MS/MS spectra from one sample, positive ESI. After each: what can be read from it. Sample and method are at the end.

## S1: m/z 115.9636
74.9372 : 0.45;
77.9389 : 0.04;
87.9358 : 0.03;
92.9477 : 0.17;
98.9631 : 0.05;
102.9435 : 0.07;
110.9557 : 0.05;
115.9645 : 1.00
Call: Reads as inorganic or metal-containing ion. Confidence 0.80. RT 14.7 min.

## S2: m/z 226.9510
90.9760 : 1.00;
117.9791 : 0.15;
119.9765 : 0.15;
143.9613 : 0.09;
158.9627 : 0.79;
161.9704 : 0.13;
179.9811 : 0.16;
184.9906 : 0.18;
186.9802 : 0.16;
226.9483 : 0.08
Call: Reads as inorganic or metal-containing ion. Confidence 0.80. RT 14.6 min.

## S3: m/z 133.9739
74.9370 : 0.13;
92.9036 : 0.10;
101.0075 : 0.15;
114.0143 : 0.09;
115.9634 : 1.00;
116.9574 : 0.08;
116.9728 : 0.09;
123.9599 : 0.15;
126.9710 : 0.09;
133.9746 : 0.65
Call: Reads as inorganic or metal-containing ion. Confidence 0.80. RT 14.8 min.

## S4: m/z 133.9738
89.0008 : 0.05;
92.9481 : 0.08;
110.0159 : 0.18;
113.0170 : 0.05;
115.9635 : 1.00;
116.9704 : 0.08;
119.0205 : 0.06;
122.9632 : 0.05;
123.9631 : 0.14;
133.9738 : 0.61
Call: Reads as inorganic or metal-containing ion. Confidence 0.80. RT 14.8 min.

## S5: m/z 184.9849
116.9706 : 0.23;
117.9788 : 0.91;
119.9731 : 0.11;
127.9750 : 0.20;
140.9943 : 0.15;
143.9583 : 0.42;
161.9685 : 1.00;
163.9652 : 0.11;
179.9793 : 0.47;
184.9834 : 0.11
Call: Reads as inorganic or metal-containing ion. Confidence 0.80. RT 14.8 min.

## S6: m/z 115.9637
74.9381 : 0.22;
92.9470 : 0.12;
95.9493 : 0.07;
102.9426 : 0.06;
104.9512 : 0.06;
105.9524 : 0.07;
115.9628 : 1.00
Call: Reads as inorganic or metal-containing ion. This scan alone may not settle the call. Confidence 0.78. RT 14.7 min.

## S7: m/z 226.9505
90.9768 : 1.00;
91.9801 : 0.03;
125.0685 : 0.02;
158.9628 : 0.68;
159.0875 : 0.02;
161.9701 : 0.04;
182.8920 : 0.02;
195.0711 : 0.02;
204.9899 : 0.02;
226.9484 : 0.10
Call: Reads as inorganic or metal-containing ion. This scan alone may not settle the call. Confidence 0.78. RT 14.7 min.

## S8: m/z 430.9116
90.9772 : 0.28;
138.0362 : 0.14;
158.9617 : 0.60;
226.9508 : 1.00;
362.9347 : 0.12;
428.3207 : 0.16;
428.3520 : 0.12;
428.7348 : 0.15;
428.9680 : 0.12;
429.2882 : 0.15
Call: Reads as inorganic or metal-containing ion. This scan alone may not settle the call. Confidence 0.78. RT 14.6 min.

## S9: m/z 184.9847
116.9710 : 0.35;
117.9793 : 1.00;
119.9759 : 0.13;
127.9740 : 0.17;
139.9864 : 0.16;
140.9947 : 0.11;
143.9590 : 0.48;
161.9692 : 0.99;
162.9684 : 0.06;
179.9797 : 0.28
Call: Reads as inorganic or metal-containing ion. Confidence 0.80. RT 14.7 min.

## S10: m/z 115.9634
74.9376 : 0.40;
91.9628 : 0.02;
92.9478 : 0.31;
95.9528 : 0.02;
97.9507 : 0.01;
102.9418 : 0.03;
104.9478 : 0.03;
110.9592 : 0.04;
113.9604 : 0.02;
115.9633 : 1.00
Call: Reads as inorganic or metal-containing ion. Confidence 0.80. RT 14.8 min.

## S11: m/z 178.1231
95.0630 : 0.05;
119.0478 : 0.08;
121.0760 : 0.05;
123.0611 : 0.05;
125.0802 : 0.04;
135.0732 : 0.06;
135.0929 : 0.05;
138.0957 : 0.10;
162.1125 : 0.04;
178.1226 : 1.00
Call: Tentative composition C11H16NO+. This scan alone may not settle the call. RT 14.6 min.

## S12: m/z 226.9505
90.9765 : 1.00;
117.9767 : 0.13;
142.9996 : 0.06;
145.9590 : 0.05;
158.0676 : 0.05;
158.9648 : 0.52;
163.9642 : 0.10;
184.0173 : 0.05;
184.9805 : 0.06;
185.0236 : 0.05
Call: Reads as inorganic or metal-containing ion. Confidence 0.80. RT 14.6 min.

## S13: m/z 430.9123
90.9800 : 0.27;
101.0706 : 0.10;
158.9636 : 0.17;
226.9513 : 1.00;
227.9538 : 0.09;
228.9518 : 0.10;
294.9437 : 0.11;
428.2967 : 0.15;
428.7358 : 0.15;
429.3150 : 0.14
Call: Reads as inorganic or metal-containing ion. Confidence 0.80. RT 14.6 min.

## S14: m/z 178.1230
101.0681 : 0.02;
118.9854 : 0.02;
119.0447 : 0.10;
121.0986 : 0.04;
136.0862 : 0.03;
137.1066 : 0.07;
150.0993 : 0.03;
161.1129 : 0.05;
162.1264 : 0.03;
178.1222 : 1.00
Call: The ion is C11H16NO+. This scan alone may not settle the call. RT 14.7 min.

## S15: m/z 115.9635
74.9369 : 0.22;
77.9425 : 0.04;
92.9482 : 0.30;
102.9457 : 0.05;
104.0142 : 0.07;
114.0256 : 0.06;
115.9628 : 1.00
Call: Reads as inorganic or metal-containing ion. This scan alone may not settle the call. Confidence 0.73. RT 14.8 min.

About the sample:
Organism or sample type: Mus musculus
Mass spectrometer: Bruker impact HD (Q-TOF)
Study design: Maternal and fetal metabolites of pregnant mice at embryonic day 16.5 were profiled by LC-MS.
Time: embryonic day 16.5
Dataset: Maternal and fetal metabolites GF/SPF E16.5 (mouse)
Keywords: Fetomaternal, Germ-Free, Pregnancy, Microbiome
Accession: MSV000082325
